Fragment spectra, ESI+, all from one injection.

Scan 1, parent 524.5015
91.0566; 43 | 116.0703; 58 C5H10NO2+ | 123.1173; 44 C9H15+ | 133.0978; 72 | 135.1161; 43 C10H15+ | 147.1198; 57 | 219.2189; 53 | 230.0618; 49 | 238.2512; 66 C16H32N+ | 250.2498; 120 | 251.2505; 74 | 253.2660; 40 | 262.2519; 165 C18H32N+ | 268.2644; 151 C17H34NO+ | 270.2766; 556 C17H36NO+ | 271.2799; 107 | 280.2600; 868 | 281.2616; 224 | 282.2798; 93 C18H36NO+ | 297.1158; 39 | 298.2727; 999 C18H36NO2+ | 299.2761; 226 | 341.3096; 41 | 354.3044; 43 | 506.4933; 111 C33H64NO2+ (loss of H2O) | 507.4919; 70 | 508.4815; 52 | 524.4977; 425 C33H66NO3+ precursor
Probably Cer 33:1;O2, C33H65NO3, as [M+H]+. Elutes at 8.9 min.

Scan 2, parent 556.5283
109.0950; 49 | 196.0785; 52 | 247.1850; 46 | 252.2680; 55 C17H34N+ | 256.2659; 181 | 257.2633; 86 | 265.2551; 59 | 268.2615; 140 C17H34NO+ | 270.2827; 59 | 280.2625; 110 C18H34NO+ | 282.2778; 326 C18H36NO+ | 283.2809; 74 | 284.8161; 49 | 293.8530; 51 | 294.2780; 95 C19H36NO+ | 296.3104; 46 | 298.2745; 999 C18H36NO2+ | 299.2744; 163 C22H35+ | 300.2880; 333 C18H38NO2+ | 354.1853; 47 | 361.1740; 45 | 490.4961; 136 C33H64NO+ (loss of CH6O3) | 502.4901; 108 | 520.5266; 115 | 521.5093; 110 | 538.5186; 182 C34H68NO3+ (loss of H2O) | 539.5295; 107 | 556.5281; 471 C34H70NO4+ precursor
A weak lead: Cer 34:0;O3, C34H69NO4, [M+H]+. Elutes at 9.2 min.

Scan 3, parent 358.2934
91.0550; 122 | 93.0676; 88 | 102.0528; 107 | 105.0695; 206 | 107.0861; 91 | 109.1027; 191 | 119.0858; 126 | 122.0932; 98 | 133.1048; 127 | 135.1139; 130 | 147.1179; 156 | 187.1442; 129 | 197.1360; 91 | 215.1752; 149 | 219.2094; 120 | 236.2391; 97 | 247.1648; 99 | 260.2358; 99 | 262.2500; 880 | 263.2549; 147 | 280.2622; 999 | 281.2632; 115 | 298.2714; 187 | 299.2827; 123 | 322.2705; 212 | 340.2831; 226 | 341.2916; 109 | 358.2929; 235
Losses from the precursor: H2O to 340.2831, C2H4O2 to 298.2714. Low-mass fragments fit 119.0858 C9H11+, 107.0861 C8H11+, 105.0695 C8H9+, 91.0550 C7H7+. Elutes at 5.9 min.

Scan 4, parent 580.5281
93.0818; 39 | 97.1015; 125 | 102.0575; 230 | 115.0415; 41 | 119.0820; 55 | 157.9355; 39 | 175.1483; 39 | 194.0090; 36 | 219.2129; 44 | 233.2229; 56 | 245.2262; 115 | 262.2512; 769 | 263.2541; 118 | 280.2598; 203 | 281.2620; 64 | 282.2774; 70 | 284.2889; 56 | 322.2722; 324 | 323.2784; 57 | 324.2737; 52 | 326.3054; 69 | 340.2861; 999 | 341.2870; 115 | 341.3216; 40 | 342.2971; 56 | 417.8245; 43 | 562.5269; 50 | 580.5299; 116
Candidate ion formulas, none certain: C36H70NO4+ (score 0.75, explains 53%). If C36H70NO4+: main product ions: 342.2971 C20H40NO3+, 340.2861 C20H38NO3+, 326.3054 C20H40NO2+, 322.2722 C20H36NO2+, 282.2774 C18H36NO+, 262.2512 C18H32N+, 245.2262 C18H29+, 97.1015 C7H13+. Elutes at 9.9 min.

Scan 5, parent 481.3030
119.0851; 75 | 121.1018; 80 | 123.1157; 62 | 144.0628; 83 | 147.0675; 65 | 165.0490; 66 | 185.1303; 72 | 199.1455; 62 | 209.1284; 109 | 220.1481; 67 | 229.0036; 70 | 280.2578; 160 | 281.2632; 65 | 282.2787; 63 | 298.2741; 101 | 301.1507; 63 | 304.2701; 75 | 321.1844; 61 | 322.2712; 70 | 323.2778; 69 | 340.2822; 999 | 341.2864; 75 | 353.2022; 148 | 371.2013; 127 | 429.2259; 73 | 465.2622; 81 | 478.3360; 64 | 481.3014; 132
Losses from the precursor: C2H8NO4P to 340.2822. Low-mass fragments fit 121.1018 C9H13+, 119.0851 C9H11+. Elutes at 5.6 min.

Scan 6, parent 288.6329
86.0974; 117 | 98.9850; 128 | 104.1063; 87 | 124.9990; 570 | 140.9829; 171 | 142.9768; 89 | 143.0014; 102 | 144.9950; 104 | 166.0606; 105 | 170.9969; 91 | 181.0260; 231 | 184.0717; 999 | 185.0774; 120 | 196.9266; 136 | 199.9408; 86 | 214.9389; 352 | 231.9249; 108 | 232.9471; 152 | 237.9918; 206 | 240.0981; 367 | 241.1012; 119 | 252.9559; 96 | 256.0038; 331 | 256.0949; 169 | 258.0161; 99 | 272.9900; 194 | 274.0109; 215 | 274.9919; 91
Low-mass fragments fit 86.0974 C5H12N+. Elutes at 6.2 min.

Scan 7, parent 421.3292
105.0704; 205 C8H9+ | 107.0857; 250 C8H11+ | 119.0862; 325 C9H11+ | 121.0999; 391 C9H13+ | 133.1001; 490 C10H13+ | 135.1161; 466 C10H15+ | 145.0986; 200 | 147.1165; 503 C11H15+ | 149.1315; 310 C11H17+ | 159.1167; 442 C12H15+ | 161.1317; 453 C12H17+ | 163.1468; 234 C12H19+ | 173.1310; 259 C13H17+ | 175.1466; 320 C13H19+ | 187.1464; 285 C14H19+ | 189.1639; 333 C14H21+ | 201.1627; 442 C15H21+ | 203.1412; 180 C14H19O+ | 203.1786; 393 C15H23+ | 211.1469; 216 C16H19+ | 215.1776; 480 C16H23+ | 225.1652; 179 | 229.1971; 367 | 243.2108; 266 C18H27+ (loss of C8H18O4) | 275.1983; 246 C18H27O2+ (loss of C8H18O2) | 321.2575; 441 C24H33+ (loss of C2H12O4) | 385.3064; 999 C26H41O2+ (loss of 2 H2O) | 386.3121; 325
[M+H]+ of C26H44O4; a weak lead is CCOC(=O)CCC(C)C1CCC2C3CCC4CC(O)CCC4(C)C3CC(O)C12C or something close to it. Elutes at 7.2 min.
Chance of each structure for C26H44O4 [M+H]+: CCOC(=O)CCC(C)C1CCC2C3CCC4CC(O)CCC4(C)C3CC(O)C12C: 0.18; CCOC(=O)CCC(C)C1CCC2C3CC(O)C4CC(O)CCC4(C)C3CCC12C: 0.06; CCOC(=O)CCC(C)C1CCC2C3C(O)CC4CC(O)CCC4(C)C3CCC12C: 0.05; not listed: 0.71

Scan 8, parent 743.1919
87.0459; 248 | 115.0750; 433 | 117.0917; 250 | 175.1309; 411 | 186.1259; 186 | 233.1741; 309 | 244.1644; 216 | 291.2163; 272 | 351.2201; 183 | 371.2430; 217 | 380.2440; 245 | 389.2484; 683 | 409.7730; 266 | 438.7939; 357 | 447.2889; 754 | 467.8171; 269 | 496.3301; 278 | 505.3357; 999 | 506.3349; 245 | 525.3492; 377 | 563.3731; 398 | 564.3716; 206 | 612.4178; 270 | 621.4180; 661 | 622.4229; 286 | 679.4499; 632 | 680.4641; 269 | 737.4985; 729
Low-mass fragments fit 117.0917 C6H13O2+. Elutes at 11.1 min.

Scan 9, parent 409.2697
105.0707; 60 C8H9+ | 107.0866; 151 | 112.9991; 999 | 123.1150; 73 | 124.1222; 63 | 133.1007; 135 C10H13+ | 135.1138; 156 | 149.1352; 68 | 169.0278; 363 | 169.0623; 72 C10H10NaO+ | 173.1403; 73 | 177.1630; 78 C13H21+ | 186.1497; 74 | 187.1492; 100 C14H19+ | 189.1623; 56 | 196.1194; 71 | 203.1777; 198 | 204.0306; 56 | 215.1064; 64 C14H15O2+ (loss of C11H23NaO) | 229.1990; 63 | 253.9144; 58 | 269.2219; 67 | 271.1402; 56 | 278.1984; 56 | 280.8514; 64 | 300.8361; 57 | 335.3564; 63 | 339.2628; 56 C22H36NaO+ (loss of C3H2O2)
Best ion formula, uncertain: C25H38NaO3+. This ion alone may not settle the call. Elutes at 8.1 min.

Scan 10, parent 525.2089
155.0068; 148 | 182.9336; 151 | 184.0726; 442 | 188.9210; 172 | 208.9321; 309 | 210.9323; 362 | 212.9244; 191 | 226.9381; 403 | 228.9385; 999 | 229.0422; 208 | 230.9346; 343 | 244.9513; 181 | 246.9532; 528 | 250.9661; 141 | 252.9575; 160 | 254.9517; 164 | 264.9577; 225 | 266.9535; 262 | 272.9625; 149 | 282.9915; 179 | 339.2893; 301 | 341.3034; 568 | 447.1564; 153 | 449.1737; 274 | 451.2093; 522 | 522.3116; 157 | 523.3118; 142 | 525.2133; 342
Losses from the precursor: C2H2O3 to 451.2093. Elutes at 7.0 min.

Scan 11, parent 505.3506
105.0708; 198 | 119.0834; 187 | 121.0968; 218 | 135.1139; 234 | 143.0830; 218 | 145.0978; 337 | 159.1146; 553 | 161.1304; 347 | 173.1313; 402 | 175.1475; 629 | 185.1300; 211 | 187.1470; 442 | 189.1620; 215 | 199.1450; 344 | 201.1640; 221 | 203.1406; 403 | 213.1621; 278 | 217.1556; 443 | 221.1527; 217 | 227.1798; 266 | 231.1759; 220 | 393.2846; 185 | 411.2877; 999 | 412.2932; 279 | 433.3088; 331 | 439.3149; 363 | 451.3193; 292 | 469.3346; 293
Ion C30H49O6+, likely [M+H]+ of C30H48O6; structure open. Elutes at 5.3 min.

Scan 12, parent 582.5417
102.0543; 154 C4H8NO2+ | 120.9889; 68 | 135.1182; 64 | 151.1120; 58 C10H15O+ | 166.1685; 78 | 198.8576; 58 | 247.2566; 87 | 264.2696; 999 C18H34N+ | 265.2520; 103 C18H33O+ | 282.2775; 754 C18H36NO+ | 283.2797; 263 | 284.2899; 121 | 284.8095; 84 | 300.2864; 91 | 300.3360; 62 | 324.2869; 328 C20H38NO2+ | 325.2952; 168 | 326.3082; 135 | 327.3052; 62 | 342.2985; 965 C20H40NO3+ | 342.7738; 88 | 343.2988; 294 | 354.1605; 64 | 426.1675; 58 | 504.5079; 62 | 564.5410; 104 | 566.5421; 97 | 582.5362; 156
A weak lead: Cer 36:1;O3, C36H71NO4, [M+H]+. Elutes at 10.3 min.

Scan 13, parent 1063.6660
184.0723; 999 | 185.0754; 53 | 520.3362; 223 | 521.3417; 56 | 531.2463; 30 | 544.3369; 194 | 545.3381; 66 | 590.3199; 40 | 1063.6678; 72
Best ion formula, uncertain: C52H100N2NaO14P2+. What was isolated is the M+2 isotope of that ion. Elutes at 6.3 min.

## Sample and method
Species: Mus musculus
Instrument: impact
Extract: methanol-water (1:1)
Material: caecum tissue
Health: healthy
Method: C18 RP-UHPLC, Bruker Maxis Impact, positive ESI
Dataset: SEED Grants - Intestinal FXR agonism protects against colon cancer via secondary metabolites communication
